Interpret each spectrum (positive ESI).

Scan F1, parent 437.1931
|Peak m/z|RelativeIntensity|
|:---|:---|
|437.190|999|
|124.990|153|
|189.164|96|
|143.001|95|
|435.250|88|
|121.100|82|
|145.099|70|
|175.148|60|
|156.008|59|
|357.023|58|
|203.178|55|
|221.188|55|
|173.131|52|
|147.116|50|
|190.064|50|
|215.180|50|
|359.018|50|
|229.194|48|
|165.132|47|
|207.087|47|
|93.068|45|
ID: Tentative composition C24H30NaO6+. A better scan would help confirm this. RT 343 s.

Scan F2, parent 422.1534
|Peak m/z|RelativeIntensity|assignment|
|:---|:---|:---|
|270.139|999||
|422.153|607|precursor|
|284.154|228|C17H19FN3+ loss of C3H6O4S|
|271.143|202||
|344.176|117|C19H23FN3O2+ loss of CH2O2S|
|342.160|92||
|256.123|82|C15H15FN3+ loss of C5H10O4S|
|242.108|66||
|285.158|48||
|343.164|43||
|257.129|36||
|201.081|36||
|345.179|31||
ID: Tentatively CC(C)c1nc(N(C)S(C)(=O)=O)nc(-c2ccc(F)cc2)c1C=CC1OCCO1 or a related isomer (C20H24FN3O4S, [M+H]+). RT 350 s.

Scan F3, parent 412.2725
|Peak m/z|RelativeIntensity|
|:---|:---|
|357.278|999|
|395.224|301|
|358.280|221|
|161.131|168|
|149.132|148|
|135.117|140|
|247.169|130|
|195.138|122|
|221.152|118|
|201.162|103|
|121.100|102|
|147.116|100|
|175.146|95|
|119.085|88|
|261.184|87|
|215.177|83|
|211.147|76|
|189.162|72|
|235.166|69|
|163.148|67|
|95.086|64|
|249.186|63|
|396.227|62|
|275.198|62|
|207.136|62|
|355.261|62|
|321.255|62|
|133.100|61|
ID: Small ions: 161.131 C12H17+, 149.132 C11H17+, 147.116 C11H15+, 135.117 C10H15+, 133.100 C10H13+, 121.100 C9H13+, 119.085 C9H11+, 95.086 C7H11+. Formula: undetermined. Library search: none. RT 356 s.

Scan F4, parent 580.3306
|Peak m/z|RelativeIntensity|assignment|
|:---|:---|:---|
|268.147|999||
|197.073|925|C9H13N2OS+|
|171.094|576|C8H15N2S+|
|140.051|482|C7H10NS+|
|250.158|384||
|296.141|355||
|98.005|352|C4H4NS+|
|285.195|347|C18H25N2O+|
|269.150|181||
|410.242|162||
|198.076|107||
|580.330|98|precursor|
|365.320|80||
|251.163|79||
|392.233|78||
|286.199|76||
|375.207|69||
|297.144|52||
|172.096|52||
|411.247|52||
|141.055|50||
|270.144|50||
|142.937|49||
|199.068|46||
|120.080|34||
|173.091|31||
|366.322|31||
ID: Tentatively CC(C)c1nc(CN(C)C(=O)NC(C(=O)NC(Cc2ccccc2)CC(O)C(N)Cc2ccccc2)C(C)C)cs1 or a related isomer (C32H45N5O3S, [M+H]+). Likely class: Carboxylic acids and derivatives. RT 360 s.
Ranked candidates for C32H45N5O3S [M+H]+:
  46% CC(C)c1nc(CN(C)C(=O)NC(C(=O)NC(Cc2ccccc2)CC(O)C(N)Cc2ccccc2)C(C)C)cs1
  54% other

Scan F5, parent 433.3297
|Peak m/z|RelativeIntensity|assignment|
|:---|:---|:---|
|397.309|999|C27H41O2+ loss of 2 H2O|
|398.309|388||
|415.320|155|C27H43O3+ loss of H2O|
|199.148|145||
|255.210|140|C19H27+ loss of C8H18O4|
|213.163|114|C16H21+|
|241.194|106|C18H25+ loss of C9H20O4|
|215.178|105|C16H23+|
|227.178|104|C17H23+|
|216.182|95||
|145.099|83||
|303.230|80|C20H31O2+ loss of C7H14O2|
|161.130|79||
|95.085|72|C7H11+|
|173.133|68||
|131.084|67|C10H11+|
|187.146|63|C14H19+|
|147.116|62|C11H15+|
|135.119|60||
|379.298|59|C27H39O+ loss of 3 H2O|
|109.101|55|C8H13+|
|201.160|54||
|351.302|54|C26H39+ loss of CH6O4|
|159.115|53|C12H15+|
|171.116|52|C13H15+|
|343.265|50||
|119.083|49||
|254.204|44||
ID: [M+H-H2O]+ of C27H46O5; probably trihydroxycholestanoic acid, CC(CCCC(C)C1CCC2C3C(O)CC4CC(O)CCC4(C)C3CC(O)C12C)C(=O)O or a near isomer. Likely class: Steroids and steroid derivatives. RT 390 s.
Ranked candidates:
  13% trihydroxycholestanoic acid, CC(CCCC(C)C1CCC2C3C(O)CC4CC(O)CCC4(C)C3CC(O)C12C)C(=O)O as [M+H-H2O]+
  4% 3beta,7alpha-Dihydroxy-5-cholestenoate, CC(CCCC(C)C1CCC2C3C(O)C=C4CC(O)CCC4(C)C3CCC12C)C(=O)O as [M+H]+
  4% 3beta,4beta-dihydroxycholest-5-en-26-oate, CC(CCCC(C)C1CCC2C3CC=C4C(O)C(O)CCC4(C)C3CCC12C)C(=O)O as [M+H]+
  79% other

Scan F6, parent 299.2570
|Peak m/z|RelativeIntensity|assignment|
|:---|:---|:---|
|141.125|999||
|81.069|767|C6H9+|
|109.099|544|C8H13+ loss of C10H22O3|
|95.084|527|C7H11+|
|123.116|461|C9H15+ loss of C9H20O3|
|107.084|383|C8H11+ loss of C10H24O3|
|133.100|294|C10H13+ loss of C8H22O3|
|79.054|264|C6H7+|
|71.084|241|C5H11+|
|91.052|237||
|119.084|225|C9H11+ loss of C9H24O3|
|121.101|180|C9H13+ loss of C9H22O3|
|83.084|170||
|135.115|165|C10H15+ loss of C8H20O3|
|69.068|155|C5H9+|
|97.099|141||
|253.249|131|C17H33O+ loss of CH2O2|
|67.053|127|C5H7+|
|245.223|126|C18H29+ loss of 3 H2O|
|105.070|120|C8H9+ loss of C10H26O3|
|137.130|119||
|147.114|119||
|161.132|89|C12H17+ loss of C6H18O3|
|175.150|88||
|183.171|86||
|169.158|86|C11H21O+ loss of C7H14O2|
|124.120|82||
|106.074|72||
ID: Ion formula C18H35O3+; adduct and structure open. RT 430 s.

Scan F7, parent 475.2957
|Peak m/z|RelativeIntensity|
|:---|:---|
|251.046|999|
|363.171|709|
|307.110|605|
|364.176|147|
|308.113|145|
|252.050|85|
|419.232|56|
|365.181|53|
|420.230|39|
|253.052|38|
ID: Ion C28H44O4P+, likely [M+H]+ of C28H43O4P; structure open. RT 462 s.

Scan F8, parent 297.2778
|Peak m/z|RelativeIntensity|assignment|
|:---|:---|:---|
|121.100|999|C9H13+ loss of C10H24O2|
|135.116|983|C10H15+ loss of C9H22O2|
|95.085|789|C7H11+|
|107.084|787|C8H11+ loss of C11H26O2|
|93.069|760|C7H9+|
|149.131|716|C11H17+ loss of C8H20O2|
|97.100|586|C7H13+|
|97.063|564|C6H9O+|
|83.084|554|C6H11+|
|81.068|490|C6H9+|
|79.053|350|C6H7+|
|109.099|327|C8H13+ loss of C11H24O2|
|111.080|299|C7H11O+ loss of C12H26O|
|163.147|294|C12H19+ loss of C7H18O2|
|69.069|291|C5H9+|
|265.251|286|C18H33O+ loss of CH4O|
|247.239|263|C18H31+ loss of CH6O2|
|125.095|227|C8H13O+ loss of C11H24O|
|139.112|196|C9H15O+ loss of C10H22O|
|191.178|185||
|67.054|178|C5H7+|
|111.116|178|C8H15+ loss of C11H22O2|
|177.163|164||
|85.100|143|C6H13+|
|83.047|120||
|91.054|115|C7H7+|
|248.245|102||
|122.104|96||
ID: Ion C19H37O2+, likely [M+H]+ of C19H36O2; structure open. Likely class: Fatty Acyls. RT 475 s.

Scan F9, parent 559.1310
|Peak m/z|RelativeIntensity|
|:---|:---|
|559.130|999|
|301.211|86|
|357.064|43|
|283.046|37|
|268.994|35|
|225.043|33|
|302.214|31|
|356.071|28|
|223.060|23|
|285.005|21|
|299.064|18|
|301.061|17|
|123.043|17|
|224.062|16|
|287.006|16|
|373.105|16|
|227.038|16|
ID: Reads as siloxane background ion. A better scan would help confirm this. RT 493 s.

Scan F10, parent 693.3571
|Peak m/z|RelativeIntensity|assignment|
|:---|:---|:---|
|357.277|999|C24H37O2+|
|319.073|590||
|550.556|554||
|233.035|357||
|339.268|327||
|321.260|326|C17H37O5+|
|551.562|274||
|175.148|139||
|522.523|139||
|358.279|138||
|149.132|131|C11H17+|
|523.529|123||
|235.032|121||
|138.991|115||
|135.116|112|C10H15+|
|275.201|101||
|320.080|100||
|147.117|97||
|215.182|92||
|195.140|90||
|234.040|78||
|639.317|78|C41H48ClO4+ loss of 3 H2O|
|239.180|75||
|203.180|72||
|193.120|71|C12H17O2+|
|321.062|71||
|340.273|70||
|640.326|69||
ID: Ion C41H54ClO7+, likely [M+H]+ of C41H53ClO7; structure open. RT 507 s.
Ranked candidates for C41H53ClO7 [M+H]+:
  19% CC(CCC(=O)O)C1CCC2C3C(O)CC4CC(OC(=O)C(C)(C)Oc5ccc(C(=O)c6ccc(Cl)cc6)cc5)CCC4(C)C3CCC12C (in silico)
  81% other

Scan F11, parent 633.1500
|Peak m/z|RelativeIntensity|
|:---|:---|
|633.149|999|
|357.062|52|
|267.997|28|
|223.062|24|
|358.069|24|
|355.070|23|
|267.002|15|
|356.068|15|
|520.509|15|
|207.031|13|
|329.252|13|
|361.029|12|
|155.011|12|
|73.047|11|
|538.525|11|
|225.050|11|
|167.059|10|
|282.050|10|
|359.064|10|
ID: Reads as siloxane background ion. A better scan would help confirm this. RT 527 s.

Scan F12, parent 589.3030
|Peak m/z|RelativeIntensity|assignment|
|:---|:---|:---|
|301.154|999|C17H21N2O3+|
|302.157|234||
|299.138|113|C17H19N2O3+|
|300.139|32||
ID: Tentatively CCC1=C(C)C(=O)NC1=Cc1[nH]c(Cc2[nH]c(CC3=NC(=O)C(C)=C3CC)c(CCC(=O)O)c2C)c(C)c1CCC(=O)O or a related isomer (C33H40N4O6, [M+H]+). Likely class: Tetrapyrroles and derivatives. RT 529 s.
Ranked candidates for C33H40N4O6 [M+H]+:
  25% CCC1=C(C)C(=Cc2[nH]c(Cc3[nH]c(C=C4NC(=O)C(CC)=C4C)c(C)c3CCC(=O)O)c(CCC(=O)O)c2C)NC1=O
  20% CCC1=C(C)C(=Cc2[nH]c(Cc3[nH]c(C=C4NC(=O)C(C)=C4CC)c(C)c3CCC(=O)O)c(CCC(=O)O)c2C)NC1=O
  6% CCC1=C(C)C(=O)N=C1Cc1[nH]c(Cc2[nH]c(CC3=NC(=O)C(C)=C3CC)c(C)c2CCC(=O)O)c(CCC(=O)O)c1C
  4% CCC1=C(C)C(=O)NC1=Cc1[nH]c(Cc2[nH]c(CC3=NC(=O)C(C)=C3CC)c(CCC(=O)O)c2C)c(C)c1CCC(=O)O
  45% other

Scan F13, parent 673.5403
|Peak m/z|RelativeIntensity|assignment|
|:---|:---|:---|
|355.262|999|C24H35O2+|
|309.256|434|C23H33+|
|337.253|303||
|356.265|274||
|536.541|200||
|245.150|144|C16H21O2+|
|145.100|138|C11H13+|
|537.547|128||
|373.275|95||
|310.258|78||
|338.250|69||
|125.094|65||
|265.252|46|C18H33O+|
|184.890|44||
|284.816|42||
|242.847|41||
|287.198|41|C19H27O2+|
|342.769|40||
|107.086|36||
|233.149|36||
|259.169|34||
|374.279|33||
ID: Ion formula C42H73O6+; adduct and structure open. A better scan would help confirm this. RT 559 s.

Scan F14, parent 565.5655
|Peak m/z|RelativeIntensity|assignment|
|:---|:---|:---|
|282.279|999|C18H36NO+|
|310.310|955||
|283.282|211||
|299.304|210|C18H39N2O+|
|327.336|210|C20H43N2O+|
|311.314|209||
|281.294|177|C18H37N2+|
|309.328|123||
|565.566|87|precursor|
|328.341|55||
|300.306|38||
ID: [M+H]+ of C36H72N2O2; probably N-[2-(hexadecanoylamino)ethyl]octadecanamide, CCCCCCCCCCCCCCCCCC(=O)NCCNC(=O)CCCCCCCCCCCCCCC or a near isomer. Likely class: Fatty Acyls. RT 569 s.
Ranked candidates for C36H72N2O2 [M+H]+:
  73% N-[2-(hexadecanoylamino)ethyl]octadecanamide, CCCCCCCCCCCCCCCCCC(=O)NCCNC(=O)CCCCCCCCCCCCCCC
  27% other

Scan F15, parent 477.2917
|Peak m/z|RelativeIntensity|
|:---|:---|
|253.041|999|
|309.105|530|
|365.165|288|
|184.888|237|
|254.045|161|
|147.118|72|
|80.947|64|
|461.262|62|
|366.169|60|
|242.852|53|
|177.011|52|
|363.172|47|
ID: Formula candidates: C30H41N2OS+ 0.14. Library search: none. RT 571 s.

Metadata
Species: Homo sapiens
MS platform: maXis
Preparation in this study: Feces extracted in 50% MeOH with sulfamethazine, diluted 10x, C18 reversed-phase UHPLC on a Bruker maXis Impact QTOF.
Extract: 50% methanol
Method: C18 RP-UHPLC, Bruker maXis Impact
Material: feces
Clinical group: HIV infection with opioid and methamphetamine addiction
Treatment: no buffer
Study: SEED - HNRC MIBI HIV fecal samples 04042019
